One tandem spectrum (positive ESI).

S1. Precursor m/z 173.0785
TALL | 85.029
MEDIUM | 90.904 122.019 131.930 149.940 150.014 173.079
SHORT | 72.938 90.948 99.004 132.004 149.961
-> Ion formula probably C6H14NaO4+. It comes off at 56 s.

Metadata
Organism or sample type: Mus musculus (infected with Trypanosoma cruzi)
Instrument: Q Exactive
Latitude and longitude as deposited: 35.19 N, 97.44 W
Material: blood plasma
Method: polar C18, positive mode, Q Exactive
Treatment: carnitine
Extract: methanol (100%)
Health: acute Chagas disease
Dataset: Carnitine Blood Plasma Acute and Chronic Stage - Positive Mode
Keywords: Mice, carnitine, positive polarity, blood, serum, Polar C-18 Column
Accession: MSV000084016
